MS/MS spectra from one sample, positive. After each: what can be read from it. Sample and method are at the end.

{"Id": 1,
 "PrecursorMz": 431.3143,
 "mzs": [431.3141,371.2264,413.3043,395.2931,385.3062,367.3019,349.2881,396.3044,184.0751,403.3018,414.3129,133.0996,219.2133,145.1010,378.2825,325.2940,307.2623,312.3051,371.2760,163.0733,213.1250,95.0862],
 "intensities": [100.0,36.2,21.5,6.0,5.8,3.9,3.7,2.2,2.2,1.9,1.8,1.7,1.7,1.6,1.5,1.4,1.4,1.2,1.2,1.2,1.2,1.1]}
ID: The ion is C27H43O4+. It comes off at 154 s.

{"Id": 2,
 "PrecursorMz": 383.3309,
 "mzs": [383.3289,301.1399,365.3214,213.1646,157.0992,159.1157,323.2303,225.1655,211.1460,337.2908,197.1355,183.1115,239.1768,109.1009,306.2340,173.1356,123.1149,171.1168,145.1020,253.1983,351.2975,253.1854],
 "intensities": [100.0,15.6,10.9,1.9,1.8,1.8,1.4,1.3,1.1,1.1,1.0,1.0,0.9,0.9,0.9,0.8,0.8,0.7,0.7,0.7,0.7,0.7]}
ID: Ion formula probably C27H43O+. This scan alone may not settle the call. It comes off at 161 s.

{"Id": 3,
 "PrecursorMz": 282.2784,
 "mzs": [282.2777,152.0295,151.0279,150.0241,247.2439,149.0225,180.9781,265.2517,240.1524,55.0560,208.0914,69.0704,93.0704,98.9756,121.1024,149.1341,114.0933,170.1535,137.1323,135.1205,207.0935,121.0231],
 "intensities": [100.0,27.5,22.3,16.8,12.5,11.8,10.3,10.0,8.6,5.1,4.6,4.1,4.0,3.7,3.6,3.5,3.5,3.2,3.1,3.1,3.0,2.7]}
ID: The ion is C18H36NO+. This scan alone may not settle the call. It comes off at 160 s.

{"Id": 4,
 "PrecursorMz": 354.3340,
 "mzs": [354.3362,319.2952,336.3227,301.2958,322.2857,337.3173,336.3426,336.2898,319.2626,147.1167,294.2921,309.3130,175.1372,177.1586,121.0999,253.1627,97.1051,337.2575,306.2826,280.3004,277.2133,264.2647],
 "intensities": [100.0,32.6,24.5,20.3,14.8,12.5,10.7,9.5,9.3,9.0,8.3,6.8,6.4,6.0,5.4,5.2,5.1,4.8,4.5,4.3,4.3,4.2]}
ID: The ion is C22H44NO2+. This scan alone may not settle the call. It comes off at 153 s.

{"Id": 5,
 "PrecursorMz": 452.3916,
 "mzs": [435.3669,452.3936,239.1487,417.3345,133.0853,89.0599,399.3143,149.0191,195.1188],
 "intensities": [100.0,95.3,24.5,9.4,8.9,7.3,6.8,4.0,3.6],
 "ann": ["C24H51O6+ (NH3 lost)","C24H54NO6+ precursor","C10H23O6+","","","","","",""]}
ID: Tentatively CCCCCCCCCCCCCCOCCOCCOCCOCCOCCO or a related isomer (C24H50O6, [M+NH4]+). It comes off at 155 s.
Structure candidates for C24H50O6 [M+NH4]+, most likely first: CCCCCCCCCCCCCCOCCOCCOCCOCCOCCO 0.63; not listed 0.37

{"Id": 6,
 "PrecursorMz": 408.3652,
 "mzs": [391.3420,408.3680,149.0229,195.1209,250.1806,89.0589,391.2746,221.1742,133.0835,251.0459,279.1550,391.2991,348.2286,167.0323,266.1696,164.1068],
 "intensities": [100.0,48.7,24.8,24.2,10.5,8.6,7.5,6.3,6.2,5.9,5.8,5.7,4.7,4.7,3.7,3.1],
 "ann": ["C22H47O5+ (NH3 lost)","C22H50NO5+ precursor","","","","","","C11H25O4+ (C11H25NO lost)","","","","","","","",""]}
ID: Ion formula probably C22H50NO5+. This scan alone may not settle the call. It comes off at 161 s.
Structure candidates for C22H46O5 [M+NH4]+, most likely first: 2-[2-[2-(2-tetradecoxyethoxy)ethoxy]ethoxy]ethanol, CCCCCCCCCCCCCCOCCOCCOCCOCCO 0.23; not listed 0.77

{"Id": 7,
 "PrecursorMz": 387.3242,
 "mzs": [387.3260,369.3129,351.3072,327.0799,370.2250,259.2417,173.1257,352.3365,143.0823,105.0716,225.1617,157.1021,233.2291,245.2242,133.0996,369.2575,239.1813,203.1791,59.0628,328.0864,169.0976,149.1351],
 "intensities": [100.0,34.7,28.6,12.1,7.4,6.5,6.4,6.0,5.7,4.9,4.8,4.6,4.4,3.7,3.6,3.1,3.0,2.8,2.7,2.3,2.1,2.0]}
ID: Ion formula probably C26H43O2+. It comes off at 161 s.

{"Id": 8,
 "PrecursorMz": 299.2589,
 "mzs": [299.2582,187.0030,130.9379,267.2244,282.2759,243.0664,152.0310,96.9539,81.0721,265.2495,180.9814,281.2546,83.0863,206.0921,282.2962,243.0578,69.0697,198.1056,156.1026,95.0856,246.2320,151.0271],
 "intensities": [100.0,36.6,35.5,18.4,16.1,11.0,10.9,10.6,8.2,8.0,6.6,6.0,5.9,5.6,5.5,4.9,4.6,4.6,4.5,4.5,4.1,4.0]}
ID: Ion formula probably C18H35O3+. This scan alone may not settle the call. It comes off at 155 s.

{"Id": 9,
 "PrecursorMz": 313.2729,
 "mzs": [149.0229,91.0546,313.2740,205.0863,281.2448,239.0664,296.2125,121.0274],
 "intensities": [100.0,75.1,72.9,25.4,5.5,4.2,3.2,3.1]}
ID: The ion is C19H37O3+. This scan alone may not settle the call. It comes off at 153 s.

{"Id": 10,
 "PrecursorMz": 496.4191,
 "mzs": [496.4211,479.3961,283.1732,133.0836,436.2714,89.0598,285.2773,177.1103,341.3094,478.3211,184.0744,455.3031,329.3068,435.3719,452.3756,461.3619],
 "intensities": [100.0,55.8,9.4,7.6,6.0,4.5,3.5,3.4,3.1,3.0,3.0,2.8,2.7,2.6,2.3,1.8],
 "ann": ["C26H58NO7+ precursor","C26H55O7+ (NH3 lost)","C12H27O7+","","","","","","","","","","","","",""]}
ID: Tentatively 3,6,9,12,15,18-Hexaoxadotriacontan-1-ol, CCCCCCCCCCCCCCOCCOCCOCCOCCOCCOCCO or a related isomer (C26H54O7, [M+NH4]+). Likely class: Organooxygen compounds. This scan alone may not settle the call. It comes off at 155 s.
Structure candidates for C26H54O7 [M+NH4]+, most likely first: 3,6,9,12,15,18-Hexaoxadotriacontan-1-ol, CCCCCCCCCCCCCCOCCOCCOCCOCCOCCOCCO 0.60; not listed 0.40

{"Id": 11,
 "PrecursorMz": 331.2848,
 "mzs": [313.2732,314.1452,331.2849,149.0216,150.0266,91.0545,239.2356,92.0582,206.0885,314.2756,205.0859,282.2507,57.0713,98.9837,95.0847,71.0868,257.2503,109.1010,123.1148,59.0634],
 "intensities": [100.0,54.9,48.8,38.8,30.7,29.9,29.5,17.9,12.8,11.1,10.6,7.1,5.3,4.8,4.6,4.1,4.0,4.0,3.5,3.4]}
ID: Probably MG 16:0, C19H38O4, as [M+H]+. It comes off at 158 s.

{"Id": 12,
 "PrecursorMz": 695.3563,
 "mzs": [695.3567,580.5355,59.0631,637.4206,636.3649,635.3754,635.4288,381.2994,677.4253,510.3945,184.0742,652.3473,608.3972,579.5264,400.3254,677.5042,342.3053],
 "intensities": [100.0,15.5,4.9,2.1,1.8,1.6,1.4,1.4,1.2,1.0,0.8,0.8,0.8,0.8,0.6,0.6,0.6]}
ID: Ion formula probably C35H57N2O8P2+. Another ion of the same compound would help confirm this. It comes off at 156 s.

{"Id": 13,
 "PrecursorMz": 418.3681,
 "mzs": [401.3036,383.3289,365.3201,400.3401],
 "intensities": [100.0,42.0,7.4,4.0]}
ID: The ion is C27H48NO2+. This scan alone may not settle the call. Some main peaks are unassigned, so the spectrum may be mixed. It comes off at 159 s.

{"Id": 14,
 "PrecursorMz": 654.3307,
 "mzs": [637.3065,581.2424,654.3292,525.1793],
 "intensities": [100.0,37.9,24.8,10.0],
 "ann": ["C33H51O8P2+ (NH3 lost)","C29H43O8P2+ (C4H11N lost)","C33H54NO8P2+ precursor","C25H35O8P2+ (C8H19N lost)"]}
ID: [M+NH4]+ of C33H50O8P2; best candidate, uncertain: CC(C)(C)c1ccc(OP2(=O)OCC3(CO2)COP(=O)(Oc2ccc(C(C)(C)C)cc2C(C)(C)C)OC3)c(C(C)(C)C)c1. It comes off at 156 s.
Structure candidates for C33H50O8P2 [M+NH4]+, most likely first: CC(C)(C)c1ccc(OP2(=O)OCC3(CO2)COP(=O)(Oc2ccc(C(C)(C)C)cc2C(C)(C)C)OC3)c(C(C)(C)C)c1 0.63; not listed 0.37

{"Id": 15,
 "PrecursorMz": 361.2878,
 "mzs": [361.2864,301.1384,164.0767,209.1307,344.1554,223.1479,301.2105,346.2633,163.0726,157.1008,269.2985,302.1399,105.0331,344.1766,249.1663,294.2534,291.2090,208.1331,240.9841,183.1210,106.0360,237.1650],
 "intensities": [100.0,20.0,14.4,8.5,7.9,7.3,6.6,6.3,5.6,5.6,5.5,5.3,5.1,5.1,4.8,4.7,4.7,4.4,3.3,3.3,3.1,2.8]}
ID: Ion formula probably C27H37+. Possibly formed in the source. It comes off at 161 s.

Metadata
Organism or sample type: Mus musculus
This injection: method: QTOF positive mode; material: macrophages; genotype: wild type
Study: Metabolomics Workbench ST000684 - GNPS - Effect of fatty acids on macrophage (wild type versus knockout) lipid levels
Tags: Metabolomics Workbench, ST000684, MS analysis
